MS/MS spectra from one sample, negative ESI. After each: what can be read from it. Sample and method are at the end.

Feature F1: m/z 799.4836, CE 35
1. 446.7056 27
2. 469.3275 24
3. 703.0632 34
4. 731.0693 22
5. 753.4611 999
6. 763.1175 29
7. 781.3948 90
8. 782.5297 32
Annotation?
Tentative composition C42H71O14-. This scan alone may not settle the call. Much of the strong signal is not assigned to this ion. Eluted at 4356 s.

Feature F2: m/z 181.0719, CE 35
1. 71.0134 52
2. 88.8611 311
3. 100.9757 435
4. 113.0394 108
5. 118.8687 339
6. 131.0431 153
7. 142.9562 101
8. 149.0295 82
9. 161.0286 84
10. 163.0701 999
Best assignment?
No confident formula. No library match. The spectrum may be mixed. Eluted at 4362 s.

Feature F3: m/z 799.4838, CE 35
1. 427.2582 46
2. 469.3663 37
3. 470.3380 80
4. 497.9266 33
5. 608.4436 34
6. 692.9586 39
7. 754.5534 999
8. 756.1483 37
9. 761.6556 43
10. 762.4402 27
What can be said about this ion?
Tentative composition C42H71O14-. This scan alone may not settle the call. Much of the strong signal is not assigned to this ion. Eluted at 4363 s.

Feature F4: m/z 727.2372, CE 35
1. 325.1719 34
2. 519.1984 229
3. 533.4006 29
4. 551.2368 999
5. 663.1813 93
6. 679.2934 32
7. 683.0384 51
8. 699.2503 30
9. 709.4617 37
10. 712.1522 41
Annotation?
Candidate ion formulas, none certain: C35H39N2O15- (score 0.14, explains 52%). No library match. Eluted at 4369 s.

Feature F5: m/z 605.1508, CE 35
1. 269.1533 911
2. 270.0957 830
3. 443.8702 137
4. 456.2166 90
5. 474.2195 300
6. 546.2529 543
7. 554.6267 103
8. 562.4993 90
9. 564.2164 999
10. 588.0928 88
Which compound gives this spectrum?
Tentative composition C28H29O15-. Much of the strong signal is not assigned to this ion. Eluted at 4375 s.

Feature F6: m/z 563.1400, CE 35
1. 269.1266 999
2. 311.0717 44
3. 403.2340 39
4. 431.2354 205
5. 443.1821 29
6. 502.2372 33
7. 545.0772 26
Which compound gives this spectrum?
Ion formula C26H27O14-; adduct and structure open. This scan alone may not settle the call. Eluted at 4378 s.

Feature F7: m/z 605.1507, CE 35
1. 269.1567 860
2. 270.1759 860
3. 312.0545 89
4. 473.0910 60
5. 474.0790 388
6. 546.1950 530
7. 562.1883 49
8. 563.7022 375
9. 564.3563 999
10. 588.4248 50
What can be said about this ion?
Tentative composition C28H29O15-. This scan alone may not settle the call. Much of the strong signal is not assigned to this ion. Eluted at 4378 s.

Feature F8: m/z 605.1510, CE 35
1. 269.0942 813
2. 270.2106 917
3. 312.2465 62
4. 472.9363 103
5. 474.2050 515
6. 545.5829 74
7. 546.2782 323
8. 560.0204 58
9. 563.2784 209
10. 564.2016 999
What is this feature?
Tentative composition C28H29O15-. This scan alone may not settle the call. Much of the strong signal is not assigned to this ion. Eluted at 4381 s.

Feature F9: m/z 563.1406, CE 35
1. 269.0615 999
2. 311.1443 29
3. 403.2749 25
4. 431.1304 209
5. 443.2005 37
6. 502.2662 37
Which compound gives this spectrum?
Tentative composition C26H27O14-. This scan alone may not settle the call. Eluted at 4384 s.
Chance of each structure for C26H28O14 [M-H]-: Apiin, O=c1cc(-c2ccc(O)cc2)oc2cc(OC3OC(CO)C(O)C(O)C3OC3OCC(O)(CO)C3O)cc(O)c12, p=21%; O=c1cc(-c2ccc(O)cc2)oc2cc(OC3OC(CO)C(OC4OCC(O)(CO)C4O)C(O)C3O)cc(O)c12, p=5%; O=c1cc(-c2ccc(OC3OC(CO)C(OC4OC(CO)C(O)C4O)C(O)C3O)cc2)oc2cc(O)cc(O)c12, p=4%; O=c1cc(-c2ccc(O)cc2)oc2cc(OC3OC(CO)C(O)C(O)C3OC3OCC(O)C(O)C3O)cc(O)c12, p=3%; lucidin 3-O-beta-primveroside, O=C1c2ccccc2C(=O)c2c1cc(OC1OC(COC3OCC(O)C(O)C3O)C(O)C(O)C1O)c(CO)c2O, p=3%; other, p=64%

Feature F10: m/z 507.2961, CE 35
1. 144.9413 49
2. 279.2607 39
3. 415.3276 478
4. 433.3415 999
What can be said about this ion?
Tentative composition C28H43O8-. This scan alone may not settle the call. Much of the strong signal is not assigned to this ion. Eluted at 4388 s.

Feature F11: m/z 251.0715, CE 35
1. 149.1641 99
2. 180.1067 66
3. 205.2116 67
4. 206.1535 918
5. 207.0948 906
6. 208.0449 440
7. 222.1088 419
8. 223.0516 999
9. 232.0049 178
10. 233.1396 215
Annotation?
Tentative composition C16H11O3-. This scan alone may not settle the call. Eluted at 4390 s.

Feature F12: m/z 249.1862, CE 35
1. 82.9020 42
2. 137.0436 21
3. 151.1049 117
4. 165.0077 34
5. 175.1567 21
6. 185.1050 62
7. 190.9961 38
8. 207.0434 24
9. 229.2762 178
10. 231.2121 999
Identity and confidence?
Ion formula C16H25O2-; adduct and structure open. This scan alone may not settle the call. Much of the strong signal is not assigned to this ion. Eluted at 4391 s.

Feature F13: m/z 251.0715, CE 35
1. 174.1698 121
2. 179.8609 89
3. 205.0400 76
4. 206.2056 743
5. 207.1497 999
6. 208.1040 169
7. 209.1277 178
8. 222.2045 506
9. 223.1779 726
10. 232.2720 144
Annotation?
Tentative composition C16H11O3-. This scan alone may not settle the call. Eluted at 4392 s.

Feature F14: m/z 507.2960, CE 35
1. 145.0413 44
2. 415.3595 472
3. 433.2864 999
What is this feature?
Tentative composition C28H43O8-. This scan alone may not settle the call. Much of the strong signal is not assigned to this ion. Eluted at 4393 s.

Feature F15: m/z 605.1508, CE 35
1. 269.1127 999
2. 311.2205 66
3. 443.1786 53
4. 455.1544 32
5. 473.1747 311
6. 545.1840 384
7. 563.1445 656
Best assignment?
Tentative composition C28H29O15-. This scan alone may not settle the call. Much of the strong signal is not assigned to this ion. Eluted at 4393 s.

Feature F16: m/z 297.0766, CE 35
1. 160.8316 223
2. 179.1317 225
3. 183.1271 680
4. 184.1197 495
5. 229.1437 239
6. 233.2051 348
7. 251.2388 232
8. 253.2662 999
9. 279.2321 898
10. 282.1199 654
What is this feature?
Tentative composition C17H13O5-. Much of the strong signal is not assigned to this ion. Eluted at 4408 s.

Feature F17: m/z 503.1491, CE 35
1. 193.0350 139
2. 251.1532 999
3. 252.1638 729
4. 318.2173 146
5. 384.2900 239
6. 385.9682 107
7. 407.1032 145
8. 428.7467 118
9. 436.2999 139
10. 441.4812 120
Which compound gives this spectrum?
Candidate ion formulas, none certain: C24H27N2O8S- (score 0.28, explains 46%). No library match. Eluted at 4411 s.

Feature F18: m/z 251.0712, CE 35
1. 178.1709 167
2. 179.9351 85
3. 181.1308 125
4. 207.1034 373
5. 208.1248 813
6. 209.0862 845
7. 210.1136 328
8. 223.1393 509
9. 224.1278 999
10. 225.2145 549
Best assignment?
Tentative composition C16H11O3-. This ion alone may not settle the call. Much of the strong signal is not assigned to this ion. Eluted at 4412 s.

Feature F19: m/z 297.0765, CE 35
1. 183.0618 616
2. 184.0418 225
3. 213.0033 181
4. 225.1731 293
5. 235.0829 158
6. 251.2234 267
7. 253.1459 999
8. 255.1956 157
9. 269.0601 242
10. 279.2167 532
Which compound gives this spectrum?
Tentative composition C17H13O5-. This scan alone may not settle the call. Much of the strong signal is not assigned to this ion. Eluted at 4412 s.

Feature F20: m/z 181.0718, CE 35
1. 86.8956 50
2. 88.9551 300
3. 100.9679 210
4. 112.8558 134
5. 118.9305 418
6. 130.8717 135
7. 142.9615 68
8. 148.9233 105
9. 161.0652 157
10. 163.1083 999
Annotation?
Tentative composition C6H13O6-. This scan alone may not settle the call. Much of the strong signal is not assigned to this ion. The spectrum may be mixed. Eluted at 4425 s.

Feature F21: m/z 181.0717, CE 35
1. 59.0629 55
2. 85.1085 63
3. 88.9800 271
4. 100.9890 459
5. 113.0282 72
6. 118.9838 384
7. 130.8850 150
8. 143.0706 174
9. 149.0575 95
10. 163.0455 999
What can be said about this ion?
Tentative composition C6H13O6-. Much of the strong signal is not assigned to this ion. Eluted at 4427 s.

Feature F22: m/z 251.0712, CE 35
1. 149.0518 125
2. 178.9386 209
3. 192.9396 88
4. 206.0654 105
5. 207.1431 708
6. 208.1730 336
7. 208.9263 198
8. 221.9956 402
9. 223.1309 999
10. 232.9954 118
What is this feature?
Tentative composition C16H11O3-. This scan alone may not settle the call. Eluted at 4429 s.

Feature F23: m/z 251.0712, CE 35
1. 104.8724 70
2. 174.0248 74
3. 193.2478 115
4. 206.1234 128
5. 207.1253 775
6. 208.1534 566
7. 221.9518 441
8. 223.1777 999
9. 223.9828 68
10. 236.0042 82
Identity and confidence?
Tentative composition C16H11O3-. This scan alone may not settle the call. Eluted at 4431 s.

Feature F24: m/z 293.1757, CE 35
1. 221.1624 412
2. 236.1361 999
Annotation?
Tentative composition C17H25O4-. Much of the strong signal is not assigned to this ion. Eluted at 4431 s.

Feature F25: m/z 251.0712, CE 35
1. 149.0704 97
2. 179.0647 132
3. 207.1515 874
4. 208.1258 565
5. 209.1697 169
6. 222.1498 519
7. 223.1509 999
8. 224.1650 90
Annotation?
Tentative composition C16H11O3-. This scan alone may not settle the call. Eluted at 4434 s.

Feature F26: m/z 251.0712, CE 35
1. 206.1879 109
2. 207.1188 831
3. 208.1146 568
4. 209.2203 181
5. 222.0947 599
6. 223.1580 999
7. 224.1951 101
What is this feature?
Tentative composition C16H11O3-. This scan alone may not settle the call. Eluted at 4437 s.

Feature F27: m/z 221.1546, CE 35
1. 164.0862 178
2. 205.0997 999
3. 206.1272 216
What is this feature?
Tentative composition C14H21O2-. Much of the strong signal is not assigned to this ion. Eluted at 4438 s.

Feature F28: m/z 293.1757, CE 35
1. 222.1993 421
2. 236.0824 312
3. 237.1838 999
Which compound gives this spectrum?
Tentative composition C17H25O4-. Eluted at 4438 s.

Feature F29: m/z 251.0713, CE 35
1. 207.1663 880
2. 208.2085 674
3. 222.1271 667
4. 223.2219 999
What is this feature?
Tentative composition C16H11O3-. This scan alone may not settle the call. Eluted at 4439 s.

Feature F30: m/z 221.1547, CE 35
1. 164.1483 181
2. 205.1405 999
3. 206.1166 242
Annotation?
Tentative composition C14H21O2-. This scan alone may not settle the call. Much of the strong signal is not assigned to this ion. Eluted at 4440 s.

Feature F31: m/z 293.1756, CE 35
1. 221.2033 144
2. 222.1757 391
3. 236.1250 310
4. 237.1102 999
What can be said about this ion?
Ion formula C17H25O4-; adduct and structure open. Much of the strong signal is not assigned to this ion. Eluted at 4440 s.

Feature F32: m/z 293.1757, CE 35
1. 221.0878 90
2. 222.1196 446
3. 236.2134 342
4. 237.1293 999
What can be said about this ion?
Ion formula C17H25O4-; adduct and structure open. Eluted at 4442 s.

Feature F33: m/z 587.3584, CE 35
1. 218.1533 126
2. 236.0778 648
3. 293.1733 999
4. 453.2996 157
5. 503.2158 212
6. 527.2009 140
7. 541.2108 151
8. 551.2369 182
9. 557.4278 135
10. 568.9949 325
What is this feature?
Tentative composition C34H51O8-. Much of the strong signal is not assigned to this ion. Eluted at 4442 s.

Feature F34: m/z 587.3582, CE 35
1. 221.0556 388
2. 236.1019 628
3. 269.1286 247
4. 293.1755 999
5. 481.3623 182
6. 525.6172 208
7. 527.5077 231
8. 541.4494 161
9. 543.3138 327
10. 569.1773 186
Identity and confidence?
Tentative composition C34H51O8-. Much of the strong signal is not assigned to this ion. Eluted at 4444 s.

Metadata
Listed for the study as a whole: Petroselinum crispum, blank sample
Mass spectrometer: LTQ-FT (Thermo Fisher Scientific)
Run details: treatment: greenhouse grown, 15N labeled; cultivar: Paramount; organism: Petroselinum crispum; tissue: shoot
Project: LC-MS analysis of parsley
